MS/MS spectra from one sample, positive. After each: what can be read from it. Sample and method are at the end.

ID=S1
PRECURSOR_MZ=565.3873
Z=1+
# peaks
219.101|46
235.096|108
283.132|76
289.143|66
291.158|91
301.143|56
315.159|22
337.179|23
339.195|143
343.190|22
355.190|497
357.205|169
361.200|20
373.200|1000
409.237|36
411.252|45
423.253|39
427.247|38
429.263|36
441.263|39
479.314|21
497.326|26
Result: Fragments: 373.200 C22H29O5+, 357.205 C22H29O4+, 355.190 C22H27O4+. Best ion formula, uncertain: C36H53O5+. Likely class: Prenol lipids. (p = 0.88). Retention 8.3 min.

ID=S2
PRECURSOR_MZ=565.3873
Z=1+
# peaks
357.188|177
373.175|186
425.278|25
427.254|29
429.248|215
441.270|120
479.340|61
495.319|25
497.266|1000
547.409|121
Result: Best ion formula, uncertain: C36H53O5+. A better scan would help confirm this. Much of the strong signal is not assigned to this ion. Retention 8.3 min.

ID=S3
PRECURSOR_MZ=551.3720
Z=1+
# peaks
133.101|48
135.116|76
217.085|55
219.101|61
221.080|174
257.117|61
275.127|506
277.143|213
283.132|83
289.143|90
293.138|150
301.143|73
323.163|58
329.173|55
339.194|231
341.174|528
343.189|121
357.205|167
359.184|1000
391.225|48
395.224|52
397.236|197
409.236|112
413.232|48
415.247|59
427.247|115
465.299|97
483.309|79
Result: Fragments: 359.184 C21H27O5+, 341.174 C21H25O4+, 339.194 C22H27O3+, 275.127 C16H19O4+. Likely formula C35H50O5 ([M+H]+, ion C35H51O5+). (p = 0.73). Retention 8.3 min.

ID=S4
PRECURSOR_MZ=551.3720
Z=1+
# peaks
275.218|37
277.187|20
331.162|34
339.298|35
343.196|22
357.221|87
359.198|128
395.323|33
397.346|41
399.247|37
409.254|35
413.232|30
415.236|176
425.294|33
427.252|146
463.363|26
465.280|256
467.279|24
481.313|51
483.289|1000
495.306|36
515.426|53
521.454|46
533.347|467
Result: Best ion formula, uncertain: C35H51O5+. A better scan would help confirm this. Much of the strong signal is not assigned to this ion. Retention 8.3 min.

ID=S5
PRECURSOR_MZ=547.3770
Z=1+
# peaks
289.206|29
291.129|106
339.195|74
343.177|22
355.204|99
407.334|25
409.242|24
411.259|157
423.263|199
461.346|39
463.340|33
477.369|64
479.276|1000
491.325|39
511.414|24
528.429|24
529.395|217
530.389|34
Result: Best ion formula, uncertain: C36H51O4+. This ion alone may not settle the call. Much of the strong signal is not assigned to this ion. Retention 8.4 min.

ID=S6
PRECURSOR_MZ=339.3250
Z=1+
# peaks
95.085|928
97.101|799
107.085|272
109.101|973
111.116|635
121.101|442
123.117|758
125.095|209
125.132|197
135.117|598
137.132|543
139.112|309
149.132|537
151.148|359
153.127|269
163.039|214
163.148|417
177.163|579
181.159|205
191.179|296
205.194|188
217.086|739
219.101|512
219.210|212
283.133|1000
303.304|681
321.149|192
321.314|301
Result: Fragment formulas: 303.304 C22H39+, 123.117 C9H15+, 111.116 C8H15+, 109.101 C8H13+, 97.101 C7H13+, 95.085 C7H11+. Likely formula C22H42O2 ([M+H]+, ion C22H43O2+). (p = 0.77). Retention 8.4 min.

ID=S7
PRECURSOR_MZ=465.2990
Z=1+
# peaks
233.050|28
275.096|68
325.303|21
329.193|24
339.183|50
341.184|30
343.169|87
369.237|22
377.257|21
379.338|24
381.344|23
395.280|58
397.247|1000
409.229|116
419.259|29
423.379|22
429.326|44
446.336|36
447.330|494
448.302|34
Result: Best ion formula, uncertain: C30H41O4+. A better scan would help confirm this. Much of the strong signal is not assigned to this ion. Retention 8.4 min.

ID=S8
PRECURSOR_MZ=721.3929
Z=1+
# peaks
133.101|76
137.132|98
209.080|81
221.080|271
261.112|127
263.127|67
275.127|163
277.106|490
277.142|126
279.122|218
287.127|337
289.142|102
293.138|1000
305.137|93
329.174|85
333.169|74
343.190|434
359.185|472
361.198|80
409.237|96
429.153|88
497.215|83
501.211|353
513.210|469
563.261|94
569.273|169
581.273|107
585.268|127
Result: Candidate ion formulas, none certain: C42H57O10+ 0.71. The first would be C42H56O10 as [M+H]+. Assuming C42H57O10+: fragments: 293.138 C16H21O5+, 277.106 C15H17O5+. Retention 8.4 min.

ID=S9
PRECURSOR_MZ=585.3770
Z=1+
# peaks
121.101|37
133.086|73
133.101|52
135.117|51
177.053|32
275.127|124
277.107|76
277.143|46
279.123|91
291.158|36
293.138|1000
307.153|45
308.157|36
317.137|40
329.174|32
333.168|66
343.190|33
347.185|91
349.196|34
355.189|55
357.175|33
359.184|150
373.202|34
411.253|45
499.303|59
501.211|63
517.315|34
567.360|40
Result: Main product ions: 359.184 C21H27O5+, 293.138 C16H21O5+, 275.127 C16H19O4+. Best ion formula, uncertain: C35H53O7+. (p = 0.78). Retention 8.4 min.

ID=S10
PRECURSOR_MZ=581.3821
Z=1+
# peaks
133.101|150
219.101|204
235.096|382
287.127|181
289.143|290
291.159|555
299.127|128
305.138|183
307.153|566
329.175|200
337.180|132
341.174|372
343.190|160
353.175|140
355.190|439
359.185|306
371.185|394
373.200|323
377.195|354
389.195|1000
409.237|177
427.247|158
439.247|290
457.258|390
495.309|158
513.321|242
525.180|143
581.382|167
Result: Peaks explained: 389.195 C22H29O6+, 307.153 C17H23O5+, 291.159 C17H23O4+. Best ion formula, uncertain: C36H53O6+. (p = 0.88). Retention 8.4 min.

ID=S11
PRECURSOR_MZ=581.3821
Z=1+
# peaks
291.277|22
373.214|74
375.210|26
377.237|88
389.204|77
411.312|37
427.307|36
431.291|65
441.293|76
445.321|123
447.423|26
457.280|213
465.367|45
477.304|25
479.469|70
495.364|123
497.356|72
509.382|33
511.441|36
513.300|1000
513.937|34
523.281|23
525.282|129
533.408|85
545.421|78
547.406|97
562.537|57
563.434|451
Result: Best ion formula, uncertain: C36H53O6+. A better scan would help confirm this. Much of the strong signal is not assigned to this ion. Retention 8.4 min.

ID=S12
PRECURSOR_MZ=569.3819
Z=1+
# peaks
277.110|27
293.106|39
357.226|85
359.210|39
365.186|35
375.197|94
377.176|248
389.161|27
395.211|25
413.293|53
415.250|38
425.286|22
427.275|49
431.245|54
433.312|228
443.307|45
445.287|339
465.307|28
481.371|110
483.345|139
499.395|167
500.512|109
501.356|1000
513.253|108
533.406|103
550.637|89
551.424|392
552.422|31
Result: Composition C35H53O6+; not identified further. A better scan would help confirm this. Retention 8.4 min.

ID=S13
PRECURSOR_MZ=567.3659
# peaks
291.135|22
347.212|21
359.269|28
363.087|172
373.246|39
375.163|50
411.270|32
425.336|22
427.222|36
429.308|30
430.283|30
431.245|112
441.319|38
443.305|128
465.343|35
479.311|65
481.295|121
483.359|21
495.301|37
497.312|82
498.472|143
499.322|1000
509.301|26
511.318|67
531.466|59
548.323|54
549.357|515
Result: Likely formula C35H50O6 ([M+H]+, ion C35H51O6+). A better scan would help confirm this. (p = 0.79). Retention 8.5 min.

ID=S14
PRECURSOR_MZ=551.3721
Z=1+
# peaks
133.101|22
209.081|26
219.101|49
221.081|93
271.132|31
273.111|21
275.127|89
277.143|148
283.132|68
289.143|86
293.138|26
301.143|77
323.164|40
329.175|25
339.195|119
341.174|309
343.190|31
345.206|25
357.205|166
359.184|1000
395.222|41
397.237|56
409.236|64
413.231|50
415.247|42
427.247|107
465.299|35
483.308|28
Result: Likely formula C35H50O5 ([M+H]+, ion C35H51O5+). Likely class: Prenol lipids. (p = 0.75). Retention 8.5 min.

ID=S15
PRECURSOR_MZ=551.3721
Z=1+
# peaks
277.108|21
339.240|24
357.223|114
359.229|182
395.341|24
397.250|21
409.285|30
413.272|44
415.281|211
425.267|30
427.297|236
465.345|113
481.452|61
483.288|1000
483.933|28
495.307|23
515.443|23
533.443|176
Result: Best ion formula, uncertain: C35H51O5+. A better scan would help confirm this. Much of the strong signal is not assigned to this ion. Retention 8.5 min.

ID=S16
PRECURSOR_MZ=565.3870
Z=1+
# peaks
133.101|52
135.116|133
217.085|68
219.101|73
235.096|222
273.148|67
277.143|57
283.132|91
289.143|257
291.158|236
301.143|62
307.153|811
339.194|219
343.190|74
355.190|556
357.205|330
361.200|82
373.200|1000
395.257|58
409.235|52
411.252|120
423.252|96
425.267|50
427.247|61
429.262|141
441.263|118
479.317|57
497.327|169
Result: Best ion formula, uncertain: C36H53O5+. Likely class: Prenol lipids. (p = 0.88). Retention 8.5 min.

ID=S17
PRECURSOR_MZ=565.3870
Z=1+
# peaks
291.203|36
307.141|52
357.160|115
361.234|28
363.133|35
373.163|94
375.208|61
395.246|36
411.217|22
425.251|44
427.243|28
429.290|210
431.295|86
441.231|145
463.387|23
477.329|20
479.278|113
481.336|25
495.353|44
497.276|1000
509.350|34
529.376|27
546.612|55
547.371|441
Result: Best ion formula, uncertain: C36H53O5+. A better scan would help confirm this. Much of the strong signal is not assigned to this ion. Retention 8.5 min.

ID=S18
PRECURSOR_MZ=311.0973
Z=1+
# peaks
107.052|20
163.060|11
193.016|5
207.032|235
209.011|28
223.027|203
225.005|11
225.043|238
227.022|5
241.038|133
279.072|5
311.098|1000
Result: Likely siloxane background ion. (p = 0.95). Retention 8.5 min.

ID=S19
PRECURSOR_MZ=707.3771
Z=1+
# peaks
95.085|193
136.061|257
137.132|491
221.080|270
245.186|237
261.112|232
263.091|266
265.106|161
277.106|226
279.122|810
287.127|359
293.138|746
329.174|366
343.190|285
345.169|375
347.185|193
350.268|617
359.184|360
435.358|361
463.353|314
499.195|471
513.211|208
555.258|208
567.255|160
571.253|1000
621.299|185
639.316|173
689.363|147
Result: Candidate ion formulas, none certain: C29H59N2O17+ 0.17. Losses from the precursor: C5H8 to 639.316. By mass alone: 137.132 C10H17+, 136.061 C5H6N5+, 95.085 C7H11+. Commonly read as 136.061 (protonated adenine), though other structures fit. Retention 8.5 min.

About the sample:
Source given for the study: soil microbial community
Acquired on: LTQ Orbitrap Velos Pro
Sample: material: arid grassland soil; treatment: rewetting with water to 19% gravimetric water; method: LC-MS/MS positive mode, reversed-phase lipidomics; time: 30 min after wet-up
Dataset: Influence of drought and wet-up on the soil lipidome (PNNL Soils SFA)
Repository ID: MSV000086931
